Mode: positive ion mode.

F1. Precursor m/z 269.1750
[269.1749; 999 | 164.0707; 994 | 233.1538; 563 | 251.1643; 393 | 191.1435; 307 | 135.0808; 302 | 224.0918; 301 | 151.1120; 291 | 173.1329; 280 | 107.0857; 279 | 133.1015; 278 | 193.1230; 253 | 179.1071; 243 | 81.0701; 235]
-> Mass differences fit H2O to 251.1643, 2 H2O to 233.1538. Fragments with one fitting formula: 151.1120 C10H15O+, 135.0808 C9H11O+, 133.1015 C10H13+, 107.0857 C8H11+, 81.0701 C6H9+. Formula: undetermined. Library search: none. Retention 2.3 min.

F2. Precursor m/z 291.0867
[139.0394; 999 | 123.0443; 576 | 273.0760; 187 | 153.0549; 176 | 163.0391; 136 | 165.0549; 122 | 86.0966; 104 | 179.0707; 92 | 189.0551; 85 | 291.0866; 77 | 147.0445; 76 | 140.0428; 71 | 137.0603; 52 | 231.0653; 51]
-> Mass differences fit H2O to 273.0760. Fragments with one fitting formula: 153.0549 C8H9O3+, 139.0394 C7H7O3+, 137.0603 C8H9O2+, 123.0443 C7H7O2+, 86.0966 C5H12N+. Formula: undetermined. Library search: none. Retention 2.3 min.

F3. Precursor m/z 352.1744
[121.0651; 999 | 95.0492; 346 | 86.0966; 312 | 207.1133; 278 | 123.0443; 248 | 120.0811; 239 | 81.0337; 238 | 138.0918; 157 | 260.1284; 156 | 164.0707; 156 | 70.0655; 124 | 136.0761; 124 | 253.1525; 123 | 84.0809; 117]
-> Best ion formula, uncertain: C18H26NO6+. (p = 0.72). Retention 2.3 min.
Assigned peaks: 260.1284 C15H18NO3+ loss of C3H8O3 | 164.0707 C9H10NO2+ loss of C9H16O4 | 138.0918 C8H12NO+ | 136.0761 C8H10NO+ | 123.0443 C7H7O2+ | 121.0651 C8H9O+ | 120.0811 C8H10N+ | 95.0492 C6H7O+ | 86.0966 C5H12N+ | 84.0809 C5H10N+ | 81.0337 C5H5O+ | 70.0655 C4H8N+

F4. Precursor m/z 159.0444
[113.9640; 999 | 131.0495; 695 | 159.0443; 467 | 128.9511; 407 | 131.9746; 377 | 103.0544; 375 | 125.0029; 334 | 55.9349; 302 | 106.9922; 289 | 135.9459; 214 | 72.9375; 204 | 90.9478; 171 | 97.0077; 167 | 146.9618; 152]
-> Composition C10H7O2+; not identified further. This ion alone may not settle the call. Much of the strong signal is not assigned to this ion. Retention 2.4 min.

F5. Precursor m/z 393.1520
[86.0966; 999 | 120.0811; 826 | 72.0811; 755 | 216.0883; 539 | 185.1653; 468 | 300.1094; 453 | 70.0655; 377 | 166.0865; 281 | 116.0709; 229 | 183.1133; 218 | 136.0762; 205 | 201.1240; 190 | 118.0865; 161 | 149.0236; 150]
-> Best ion formula, uncertain: C16H21N6O6+. (p = 0.61). Retention 2.4 min.
Assigned peaks: 300.1094 C14H14N5O3+ loss of C2H7NO3 | 216.0883 C10H10N5O+ loss of C6H11NO5 | 201.1240 C9H17N2O3+ loss of C7H4N4O3 | 183.1133 C9H15N2O2+ | 166.0865 C9H12NO2+ | 149.0236 C8H5O3+ | 136.0762 C8H10NO+ | 120.0811 C8H10N+ | 118.0865 C5H12NO2+ | 116.0709 C5H10NO2+ | 86.0966 C5H12N+ | 72.0811 C4H10N+ | 70.0655 C4H8N+
Ranked candidates for C16H20N6O6 [M+H]+: COC(=O)NC(C(=O)OC)C(O)Cc1c(C)nc2n(C)c3nc[nH]c3c(=O)n12 52% | something else 48%

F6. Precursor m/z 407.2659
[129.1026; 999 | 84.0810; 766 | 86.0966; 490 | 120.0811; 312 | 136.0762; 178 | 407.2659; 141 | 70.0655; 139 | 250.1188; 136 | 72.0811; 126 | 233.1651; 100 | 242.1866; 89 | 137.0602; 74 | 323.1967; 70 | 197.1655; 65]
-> Likely formula C21H34N4O4 ([M+H]+, ion C21H35N4O4+). (p = 0.97). Retention 2.4 min.
Assigned peaks: 407.2659 precursor | 323.1967 C17H27N2O4+ loss of C4H8N2 | 250.1188 C12H16N3O3+ loss of C9H19NO | 242.1866 C12H24N3O2+ loss of C9H11NO2 | 233.1651 C14H21N2O+ loss of C7H14N2O3 | 197.1655 C11H21N2O+ | 137.0602 C8H9O2+ | 136.0762 C8H10NO+ | 129.1026 C6H13N2O+ | 120.0811 C8H10N+ | 86.0966 C5H12N+ | 84.0810 C5H10N+ | 72.0811 C4H10N+ | 70.0655 C4H8N+
Ranked candidates for C21H34N4O4 [M+H]+: Lys-Leu-Phe, CC(C)CC(NC(=O)C(N)CCCCN)C(=O)NC(Cc1ccccc1)C(=O)O 17% | Lys-Ile-Phe, CCC(C)C(NC(=O)C(N)CCCCN)C(=O)NC(Cc1ccccc1)C(=O)O 12% | Leu-Lys-Phe, CC(C)CC(N)C(=O)NC(CCCCN)C(=O)NC(Cc1ccccc1)C(=O)O 5% | something else 66%

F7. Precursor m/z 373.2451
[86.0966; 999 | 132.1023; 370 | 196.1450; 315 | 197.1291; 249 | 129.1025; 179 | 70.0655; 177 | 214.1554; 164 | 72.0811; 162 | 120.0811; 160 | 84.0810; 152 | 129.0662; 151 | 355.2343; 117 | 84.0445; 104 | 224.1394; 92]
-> Tentatively Gln-Leu-Ile, CCC(C)C(NC(=O)C(CC(C)C)NC(=O)C(N)CCC(N)=O)C(=O)O or a related isomer (C17H32N4O5, [M+H]+). (p = 0.52). Retention 2.4 min.
Assigned peaks: 355.2343 C17H31N4O4+ loss of H2O | 224.1394 C11H18N3O2+ loss of C6H15NO3 | 214.1554 C10H20N3O2+ loss of C7H13NO3 | 197.1291 C10H17N2O2+ loss of C7H16N2O3 | 196.1450 C10H18N3O+ loss of C7H15NO4 | 132.1023 C6H14NO2+ | 129.1025 C6H13N2O+ | 129.0662 C5H9N2O2+ | 120.0811 C8H10N+ | 86.0966 C5H12N+ | 84.0810 C5H10N+ | 84.0445 C4H6NO+ | 72.0811 C4H10N+ | 70.0655 C4H8N+
Ranked candidates for C17H32N4O5 [M+H]+: Gln-Ile-Leu, CCC(C)C(NC(=O)C(N)CCC(N)=O)C(=O)NC(CC(C)C)C(=O)O 8% | Gln-Leu-Ile, CCC(C)C(NC(=O)C(CC(C)C)NC(=O)C(N)CCC(N)=O)C(=O)O 5% | Gln-Leu-Leu, CC(C)CC(NC(=O)C(CC(C)C)NC(=O)C(N)CCC(N)=O)C(=O)O 5% | something else 82%

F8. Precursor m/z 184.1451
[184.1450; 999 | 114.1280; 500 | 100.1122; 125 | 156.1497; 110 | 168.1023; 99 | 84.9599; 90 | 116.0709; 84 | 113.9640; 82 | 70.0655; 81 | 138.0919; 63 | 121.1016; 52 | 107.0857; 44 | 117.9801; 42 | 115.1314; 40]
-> Best ion formula, uncertain: C9H18N3O+. (p = 0.53). Retention 2.4 min.
Assigned peaks: 184.1450 precursor | 156.1497 C8H18N3+ loss of CO | 138.0919 C8H12NO+ loss of CH6N2 | 114.1280 C7H16N+ loss of C2H2N2O | 107.0857 C8H11+ loss of CH7N3O | 100.1122 C6H14N+ loss of C3H4N2O | 70.0655 C4H8N+ loss of C5H10N2O
Ranked candidates for C9H17N3O [M+H]+: CCCCCC1C(=O)N=C(N)N1C (in silico) 12% | something else 88%

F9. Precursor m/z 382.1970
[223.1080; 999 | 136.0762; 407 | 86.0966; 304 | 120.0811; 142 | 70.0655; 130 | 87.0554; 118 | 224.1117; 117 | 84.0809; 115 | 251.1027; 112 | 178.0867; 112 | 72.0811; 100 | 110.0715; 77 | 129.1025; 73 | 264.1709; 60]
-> Tentatively Ser-Tyr-Ile, CCC(C)C(NC(=O)C(Cc1ccc(O)cc1)NC(=O)C(N)CO)C(=O)O or a related isomer (C18H27N3O6, [M+H]+). (p = 0.52). Retention 2.4 min.
Assigned peaks: 264.1709 C14H22N3O2+ loss of C4H6O4 | 251.1027 C12H15N2O4+ loss of C6H13NO2 | 223.1080 C11H15N2O3+ loss of C7H13NO3 | 178.0867 C10H12NO2+ | 136.0762 C8H10NO+ | 129.1025 C6H13N2O+ | 120.0811 C8H10N+ | 110.0715 C5H8N3+ | 87.0554 C3H7N2O+ | 86.0966 C5H12N+ | 84.0809 C5H10N+ | 72.0811 C4H10N+ | 70.0655 C4H8N+
Ranked candidates for C18H27N3O6 [M+H]+: Ser-Tyr-Ile, CCC(C)C(NC(=O)C(Cc1ccc(O)cc1)NC(=O)C(N)CO)C(=O)O 17% | Ser-Tyr-Leu, CC(C)CC(NC(=O)C(Cc1ccc(O)cc1)NC(=O)C(N)CO)C(=O)O 13% | something else 70%

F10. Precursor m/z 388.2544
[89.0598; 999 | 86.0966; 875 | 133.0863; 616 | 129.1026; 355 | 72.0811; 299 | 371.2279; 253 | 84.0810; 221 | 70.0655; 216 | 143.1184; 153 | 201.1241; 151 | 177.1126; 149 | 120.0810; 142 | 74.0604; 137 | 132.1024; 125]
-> Composition C16H38NO9+; not identified further. This scan alone may not settle the call. (p = 0.95). Retention 2.4 min.
Assigned peaks: 371.2279 C16H35O9+ loss of NH3 | 177.1126 C8H17O4+ | 133.0863 C6H13O3+ | 89.0598 C4H9O2+

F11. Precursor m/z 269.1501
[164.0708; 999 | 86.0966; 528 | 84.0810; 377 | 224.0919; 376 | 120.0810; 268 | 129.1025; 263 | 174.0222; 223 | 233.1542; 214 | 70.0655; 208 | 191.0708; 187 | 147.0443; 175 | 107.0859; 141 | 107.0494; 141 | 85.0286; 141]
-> Likely formula C13H17NO4 ([M+NH4]+, ion C13H21N2O4+). This scan alone may not settle the call. (p = 0.83). Retention 2.4 min.
Assigned peaks: 224.0919 C11H14NO4+ loss of C2H7N | 191.0708 C11H11O3+ loss of C2H10N2O | 164.0708 C9H10NO2+ loss of C4H11NO2 | 147.0443 C9H7O2+ loss of C4H14N2O2 | 129.1025 C6H13N2O+ loss of C7H8O3 | 120.0810 C8H10N+ loss of C5H11NO4 | 107.0859 C8H11+ loss of C5H10N2O4 | 107.0494 C7H7O+ loss of C6H14N2O3 | 86.0966 C5H12N+ loss of C8H9NO4 | 85.0286 C4H5O2+ loss of C9H16N2O2 | 84.0810 C5H10N+ loss of C8H11NO4 | 70.0655 C4H8N+ loss of C9H13NO4

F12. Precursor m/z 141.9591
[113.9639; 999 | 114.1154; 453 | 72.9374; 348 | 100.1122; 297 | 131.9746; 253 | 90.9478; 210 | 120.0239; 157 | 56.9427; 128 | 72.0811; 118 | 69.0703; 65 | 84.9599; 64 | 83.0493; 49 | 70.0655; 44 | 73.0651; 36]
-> Reads as inorganic or metal-containing ion. (p = 0.80). Retention 2.4 min.

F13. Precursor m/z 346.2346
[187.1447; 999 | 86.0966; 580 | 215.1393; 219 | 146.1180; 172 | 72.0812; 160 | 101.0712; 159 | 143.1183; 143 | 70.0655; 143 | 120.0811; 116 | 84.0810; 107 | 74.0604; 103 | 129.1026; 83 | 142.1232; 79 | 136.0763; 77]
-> Tentatively Thr-Leu-Ile, CCC(C)C(NC(=O)C(CC(C)C)NC(=O)C(N)C(C)O)C(=O)O or a related isomer (C16H31N3O5, [M+H]+). (p = 0.52). Retention 2.4 min.
Assigned peaks: 215.1393 C10H19N2O3+ loss of C6H13NO2 | 187.1447 C9H19N2O2+ loss of C7H13NO3 | 146.1180 C7H16NO2+ | 143.1183 C7H15N2O+ | 142.1232 C8H16NO+ | 136.0763 C8H10NO+ | 129.1026 C6H13N2O+ | 120.0811 C8H10N+ | 101.0712 C4H9N2O+ | 86.0966 C5H12N+ | 84.0810 C5H10N+ | 74.0604 C3H8NO+ | 72.0812 C4H10N+ | 70.0655 C4H8N+
Ranked candidates for C16H31N3O5 [M+H]+: Thr-Ile-Ile, CCC(C)C(NC(=O)C(NC(=O)C(N)C(C)O)C(C)CC)C(=O)O 18% | Thr-Leu-Ile, CCC(C)C(NC(=O)C(CC(C)C)NC(=O)C(N)C(C)O)C(=O)O 5% | Thr-Ile-Leu, CCC(C)C(NC(=O)C(N)C(C)O)C(=O)NC(CC(C)C)C(=O)O 4% | something else 73%

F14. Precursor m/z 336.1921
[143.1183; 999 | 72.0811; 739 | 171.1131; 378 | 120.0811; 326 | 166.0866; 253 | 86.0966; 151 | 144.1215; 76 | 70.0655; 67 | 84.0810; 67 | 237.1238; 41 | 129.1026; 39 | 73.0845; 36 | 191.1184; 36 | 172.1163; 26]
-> Tentatively Ala-Val-Phe, CC(N)C(=O)NC(C(=O)NC(Cc1ccccc1)C(=O)O)C(C)C or a related isomer (C17H25N3O4, [M+H]+). (p = 0.53). Retention 2.4 min.
Assigned peaks: 237.1238 C12H17N2O3+ loss of C5H9NO | 171.1131 C8H15N2O2+ loss of C9H11NO2 | 166.0866 C9H12NO2+ loss of C8H14N2O2 | 143.1183 C7H15N2O+ loss of C10H11NO3 | 120.0811 C8H10N+ | 86.0966 C5H12N+ | 84.0810 C5H10N+ | 72.0811 C4H10N+ | 70.0655 C4H8N+
Ranked candidates for C17H25N3O4 [M+H]+: Ala-Val-Phe, CC(N)C(=O)NC(C(=O)NC(Cc1ccccc1)C(=O)O)C(C)C 25% | Val-Ala-Phe, CC(NC(=O)C(N)C(C)C)C(=O)NC(Cc1ccccc1)C(=O)O 7% | something else 68%

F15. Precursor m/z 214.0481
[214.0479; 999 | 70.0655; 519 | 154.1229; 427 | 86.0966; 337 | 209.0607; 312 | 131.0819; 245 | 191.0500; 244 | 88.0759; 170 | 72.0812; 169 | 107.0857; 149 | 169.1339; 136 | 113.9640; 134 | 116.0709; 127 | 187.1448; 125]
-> Best ion formula, uncertain: C10H9NNaO3+. This ion alone may not settle the call. Much of the strong signal is not assigned to this ion. Retention 2.4 min.

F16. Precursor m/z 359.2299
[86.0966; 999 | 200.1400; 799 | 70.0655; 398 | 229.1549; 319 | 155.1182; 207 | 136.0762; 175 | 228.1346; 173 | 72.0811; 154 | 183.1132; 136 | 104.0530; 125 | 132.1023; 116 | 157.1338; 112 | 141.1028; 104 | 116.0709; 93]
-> Tentatively Asn-Leu-Ile, CCC(C)C(NC(=O)C(CC(C)C)NC(=O)C(N)CC(N)=O)C(=O)O or a related isomer (C16H30N4O5, [M+H]+). (p = 0.52). Retention 2.4 min.
Assigned peaks: 229.1549 C11H21N2O3+ loss of C5H10N2O2 | 228.1346 C10H18N3O3+ loss of C6H13NO2 | 200.1400 C9H18N3O2+ loss of C7H13NO3 | 183.1132 C9H15N2O2+ loss of C7H16N2O3 | 157.1338 C8H17N2O+ | 155.1182 C8H15N2O+ | 141.1028 C7H13N2O+ | 136.0762 C8H10NO+ | 132.1023 C6H14NO2+ | 116.0709 C5H10NO2+ | 86.0966 C5H12N+ | 72.0811 C4H10N+ | 70.0655 C4H8N+

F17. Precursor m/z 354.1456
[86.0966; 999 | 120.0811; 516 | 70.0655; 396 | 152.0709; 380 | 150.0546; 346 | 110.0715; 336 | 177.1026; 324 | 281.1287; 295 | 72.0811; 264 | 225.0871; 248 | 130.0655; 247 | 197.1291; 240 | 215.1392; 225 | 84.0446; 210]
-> Likely formula C19H19N3O4 ([M+H]+, ion C19H20N3O4+). (p = 0.76). Retention 2.5 min.
Assigned peaks: 281.1287 C17H17N2O2+ loss of C2H3NO2 | 225.0871 C10H13N2O4+ loss of C9H7N | 177.1026 C10H13N2O+ loss of C9H7NO3 | 152.0709 C8H10NO2+ | 150.0546 C8H8NO2+ | 130.0655 C9H8N+ | 120.0811 C8H10N+ | 110.0715 C5H8N3+ | 86.0966 C5H12N+ | 84.0446 C4H6NO+ | 72.0811 C4H10N+ | 70.0655 C4H8N+
Ranked candidates for C19H19N3O4 [M+H]+: Cc1ncc(CO)c(C2NC(C(=O)O)Cc3c2[nH]c2ccccc32)c1O 36% | Cc1ncc(CO)c(C=NC(Cc2c[nH]c3ccccc23)C(=O)O)c1O 9% | O=C(O)C1=CC(=CC=NC(Cc2c[nH]c3ccccc23)C(=O)O)CCN1 7% | something else 48%

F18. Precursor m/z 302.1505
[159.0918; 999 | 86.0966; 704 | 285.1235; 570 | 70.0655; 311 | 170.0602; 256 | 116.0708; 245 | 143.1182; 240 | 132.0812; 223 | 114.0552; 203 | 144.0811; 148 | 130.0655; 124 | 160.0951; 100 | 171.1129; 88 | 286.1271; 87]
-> [M+H]+ of C16H19N3O3; probably trp-pro, NC(Cc1c[nH]c2ccccc12)C(=O)N1CCCC1C(=O)O or a near isomer. Likely class: Carboxylic acids and derivatives. (p = 0.80). Retention 2.5 min.
Assigned peaks: 285.1235 C16H17N2O3+ loss of NH3 | 171.1129 C8H15N2O2+ loss of C8H5NO | 170.0602 C11H8NO+ loss of C5H12N2O2 | 159.0918 C10H11N2+ loss of C6H9NO3 | 144.0811 C10H10N+ loss of C6H10N2O3 | 143.1182 C7H15N2O+ loss of C9H5NO2 | 132.0812 C9H10N+ loss of C7H10N2O3 | 130.0655 C9H8N+ loss of C7H12N2O3 | 116.0708 C5H10NO2+ loss of C11H10N2O | 114.0552 C5H8NO2+ loss of C11H12N2O | 86.0966 C5H12N+ | 70.0655 C4H8N+
Ranked candidates for C16H19N3O3 [M+H]+: trp-pro, NC(Cc1c[nH]c2ccccc12)C(=O)N1CCCC1C(=O)O 80% | something else 20%

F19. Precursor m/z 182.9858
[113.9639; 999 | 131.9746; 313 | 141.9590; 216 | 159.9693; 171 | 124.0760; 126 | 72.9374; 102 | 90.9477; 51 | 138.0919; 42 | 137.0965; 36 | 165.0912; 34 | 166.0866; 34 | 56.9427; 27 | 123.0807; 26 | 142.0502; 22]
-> Reads as inorganic or metal-containing ion. (p = 0.80). Retention 2.5 min.

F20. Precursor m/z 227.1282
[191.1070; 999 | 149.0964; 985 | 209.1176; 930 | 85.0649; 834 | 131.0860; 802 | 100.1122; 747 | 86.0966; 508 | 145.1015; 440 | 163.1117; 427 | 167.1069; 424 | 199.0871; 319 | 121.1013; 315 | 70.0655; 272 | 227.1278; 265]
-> Mass differences fit H2O to 209.1176, 2 H2O to 191.1070, C2H4O2 to 167.1069, CH2O2 + H2O to 163.1117. Fragments with one fitting formula: 163.1117 C11H15O+, 149.0964 C10H13O+, 121.1013 C9H13+, 86.0966 C5H12N+, 85.0649 C5H9O+, 70.0655 C4H8N+. Commonly read as 86.0966 (leucine or isoleucine immonium), 70.0655 (proline immonium), though other structures fit. Formula: undetermined. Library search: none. Retention 2.5 min.

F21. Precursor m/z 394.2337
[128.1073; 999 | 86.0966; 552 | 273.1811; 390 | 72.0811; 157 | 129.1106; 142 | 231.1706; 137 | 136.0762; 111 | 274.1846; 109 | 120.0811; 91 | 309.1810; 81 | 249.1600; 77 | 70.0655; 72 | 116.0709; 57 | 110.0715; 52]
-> Tentatively Tyr-Val-Ile, CCC(C)C(NC(=O)C(NC(=O)C(N)Cc1ccc(O)cc1)C(C)C)C(=O)O or a related isomer (C20H31N3O5, [M+H]+). (p = 0.51). Retention 2.5 min.
Assigned peaks: 309.1810 C16H25N2O4+ loss of C4H7NO | 273.1811 C13H25N2O4+ loss of C7H7NO | 249.1600 C14H21N2O2+ loss of C6H11NO3 | 231.1706 C11H23N2O3+ loss of C9H9NO2 | 136.0762 C8H10NO+ | 128.1073 C7H14NO+ | 120.0811 C8H10N+ | 116.0709 C5H10NO2+ | 110.0715 C5H8N3+ | 86.0966 C5H12N+ | 72.0811 C4H10N+ | 70.0655 C4H8N+

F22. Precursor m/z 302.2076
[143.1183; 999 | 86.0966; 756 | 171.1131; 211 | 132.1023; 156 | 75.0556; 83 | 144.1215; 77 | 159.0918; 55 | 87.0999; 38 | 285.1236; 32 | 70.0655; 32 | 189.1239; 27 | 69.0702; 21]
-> Tentatively Gly-Leu-Ile, CCC(C)C(NC(=O)C(CC(C)C)NC(=O)CN)C(=O)O or a related isomer (C14H27N3O4, [M+H]+). (p = 0.50). Retention 2.5 min.
Assigned peaks: 171.1131 C8H15N2O2+ loss of C6H13NO2 | 159.0918 C10H11N2+ loss of C4H17NO4 | 143.1183 C7H15N2O+ loss of C7H13NO3 | 132.1023 C6H14NO2+ loss of C8H14N2O2 | 86.0966 C5H12N+ | 75.0556 C2H7N2O+
Ranked candidates for C14H27N3O4 [M+H]+: Gly-Ile-Ile, CCC(C)C(NC(=O)C(NC(=O)CN)C(C)CC)C(=O)O 17% | Gly-Leu-Ile, CCC(C)C(NC(=O)C(CC(C)C)NC(=O)CN)C(=O)O 5% | Gly-Ile-Leu, CCC(C)C(NC(=O)CN)C(=O)NC(CC(C)C)C(=O)O 4% | something else 74%

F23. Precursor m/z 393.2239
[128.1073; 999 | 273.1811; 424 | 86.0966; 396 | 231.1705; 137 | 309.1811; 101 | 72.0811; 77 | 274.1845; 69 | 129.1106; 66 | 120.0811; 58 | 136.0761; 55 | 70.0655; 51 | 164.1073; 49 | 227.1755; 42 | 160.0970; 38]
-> Likely formula C17H32N2O8 ([M+H]+, ion C17H33N2O8+). This scan alone may not settle the call. (p = 0.77). Retention 2.5 min.
Assigned peaks: 309.1811 C16H25N2O4+ loss of CH8O4 | 273.1811 C13H25N2O4+ loss of C4H8O4 | 231.1705 C11H23N2O3+ loss of C6H10O5 | 227.1755 C12H23N2O2+ loss of C5H10O6 | 164.1073 C10H14NO+ | 136.0761 C8H10NO+ | 128.1073 C7H14NO+ | 120.0811 C8H10N+ | 86.0966 C5H12N+ | 72.0811 C4H10N+ | 70.0655 C4H8N+

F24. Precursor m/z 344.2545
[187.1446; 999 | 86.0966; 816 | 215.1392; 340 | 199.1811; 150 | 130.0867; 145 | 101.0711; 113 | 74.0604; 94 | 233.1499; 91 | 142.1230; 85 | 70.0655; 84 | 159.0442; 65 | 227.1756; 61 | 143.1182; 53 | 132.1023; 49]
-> Tentatively Val-Ile-Ile, CCC(C)C(NC(=O)C(NC(=O)C(N)C(C)C)C(C)CC)C(=O)O or a related isomer (C17H33N3O4, [M+H]+). (p = 0.51). Retention 2.5 min.
Assigned peaks: 233.1499 C10H21N2O4+ loss of C7H13N | 227.1756 C12H23N2O2+ loss of C5H11NO2 | 215.1392 C10H19N2O3+ loss of C7H15NO | 199.1811 C11H23N2O+ loss of C6H11NO3 | 187.1446 C9H19N2O2+ loss of C8H15NO2 | 159.0442 C10H7O2+ loss of C7H27N3O2 | 143.1182 C7H15N2O+ | 142.1230 C8H16NO+ | 132.1023 C6H14NO2+ | 130.0867 C6H12NO2+ | 101.0711 C4H9N2O+ | 86.0966 C5H12N+ | 74.0604 C3H8NO+ | 70.0655 C4H8N+

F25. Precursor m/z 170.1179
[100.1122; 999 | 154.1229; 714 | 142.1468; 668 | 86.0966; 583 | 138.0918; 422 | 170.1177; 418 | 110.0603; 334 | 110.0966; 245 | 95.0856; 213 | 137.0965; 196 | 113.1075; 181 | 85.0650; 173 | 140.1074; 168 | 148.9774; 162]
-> Likely formula C9H15NO2 ([M+H]+, ion C9H16NO2+). (p = 0.79). Retention 2.5 min.
Assigned peaks: 170.1177 precursor | 140.1074 C8H14NO+ loss of CH2O | 138.0918 C8H12NO+ loss of CH4O | 110.0966 C7H12N+ loss of C2H4O2 | 110.0603 C6H8NO+ loss of C3H8O | 100.1122 C6H14N+ loss of C3H2O2 | 95.0856 C7H11+ loss of C2H5NO2 | 86.0966 C5H12N+ loss of C4H4O2 | 85.0650 C5H9O+ loss of C4H7NO

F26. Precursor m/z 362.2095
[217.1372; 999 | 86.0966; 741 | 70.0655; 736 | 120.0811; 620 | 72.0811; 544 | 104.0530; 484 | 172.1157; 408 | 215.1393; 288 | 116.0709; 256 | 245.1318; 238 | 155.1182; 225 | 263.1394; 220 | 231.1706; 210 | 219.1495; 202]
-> Likely formula C19H27N3O4 ([M+H]+, ion C19H28N3O4+). (p = 0.79). Retention 2.5 min.
Assigned peaks: 263.1394 C14H19N2O3+ loss of C5H9NO | 231.1706 C11H23N2O3+ loss of C8H5NO | 219.1495 C13H19N2O+ loss of C6H9NO3 | 215.1393 C10H19N2O3+ loss of C9H9NO | 155.1182 C8H15N2O+ | 120.0811 C8H10N+ | 116.0709 C5H10NO2+ | 86.0966 C5H12N+ | 72.0811 C4H10N+ | 70.0655 C4H8N+
Ranked candidates for C19H27N3O4 [M+H]+: Pro-Phe-Val, CC(C)C(NC(=O)C(Cc1ccccc1)NC(=O)C1CCCN1)C(=O)O 9% | Phe-Pro-Val, CC(C)C(NC(=O)C1CCCN1C(=O)C(N)Cc1ccccc1)C(=O)O 3% | something else 88%

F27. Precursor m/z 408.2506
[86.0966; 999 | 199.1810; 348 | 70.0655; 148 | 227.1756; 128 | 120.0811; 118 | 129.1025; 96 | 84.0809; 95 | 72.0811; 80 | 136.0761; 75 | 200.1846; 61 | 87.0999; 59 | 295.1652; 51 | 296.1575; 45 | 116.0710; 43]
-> Tentatively Leu-Ile-Tyr, CCC(C)C(NC(=O)C(N)CC(C)C)C(=O)NC(Cc1ccc(O)cc1)C(=O)O or a related isomer (C21H33N3O5, [M+H]+). (p = 0.52). Retention 2.5 min.
Assigned peaks: 295.1652 C15H23N2O4+ loss of C6H11NO | 227.1756 C12H23N2O2+ loss of C9H11NO3 | 199.1810 C11H23N2O+ | 136.0761 C8H10NO+ | 129.1025 C6H13N2O+ | 120.0811 C8H10N+ | 116.0710 C5H10NO2+ | 86.0966 C5H12N+ | 84.0809 C5H10N+ | 72.0811 C4H10N+ | 70.0655 C4H8N+
Ranked candidates for C21H33N3O5 [M+H]+: Leu-Ile-Tyr, CCC(C)C(NC(=O)C(N)CC(C)C)C(=O)NC(Cc1ccc(O)cc1)C(=O)O 5% | Leu-Leu-Tyr, CC(C)CC(N)C(=O)NC(CC(C)C)C(=O)NC(Cc1ccc(O)cc1)C(=O)O 5% | Ile-Ile-Tyr, CCC(C)C(N)C(=O)NC(C(=O)NC(Cc1ccc(O)cc1)C(=O)O)C(C)CC 3% | Ile-Leu-Tyr, CCC(C)C(N)C(=O)NC(CC(C)C)C(=O)NC(Cc1ccc(O)cc1)C(=O)O 3% | something else 84%

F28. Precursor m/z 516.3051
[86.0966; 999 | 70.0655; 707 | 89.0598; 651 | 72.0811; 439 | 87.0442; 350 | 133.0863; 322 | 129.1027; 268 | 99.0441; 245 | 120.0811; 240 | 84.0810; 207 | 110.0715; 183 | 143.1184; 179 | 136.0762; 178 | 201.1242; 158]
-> Likely formula C23H41N5O8 ([M+H]+, ion C23H42N5O8+). This scan alone may not settle the call. (p = 0.81). Retention 2.6 min.
Assigned peaks: 201.1242 C9H17N2O3+ | 143.1184 C7H15N2O+ | 136.0762 C8H10NO+ | 133.0863 C6H13O3+ | 129.1027 C6H13N2O+ | 120.0811 C8H10N+ | 110.0715 C5H8N3+ | 99.0441 C5H7O2+ | 89.0598 C4H9O2+ | 87.0442 C4H7O2+ | 86.0966 C5H12N+ | 84.0810 C5H10N+ | 72.0811 C4H10N+ | 70.0655 C4H8N+

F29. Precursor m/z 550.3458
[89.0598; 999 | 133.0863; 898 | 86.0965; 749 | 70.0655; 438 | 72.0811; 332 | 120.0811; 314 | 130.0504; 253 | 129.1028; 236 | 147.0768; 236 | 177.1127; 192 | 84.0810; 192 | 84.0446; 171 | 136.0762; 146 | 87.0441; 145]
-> Best ion formula, uncertain: C23H52NO13+. (p = 0.68). Retention 2.6 min.
Assigned peaks: 177.1127 C8H17O4+ | 133.0863 C6H13O3+ | 89.0598 C4H9O2+ | 87.0441 C4H7O2+

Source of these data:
Sample origin: Homo sapiens
Mass spectrometer: Q Exactive
Preparation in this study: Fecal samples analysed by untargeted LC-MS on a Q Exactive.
Material: feces
Clinical group: inflammatory bowel disease
Study: IBD Stool Samples Metabolomics
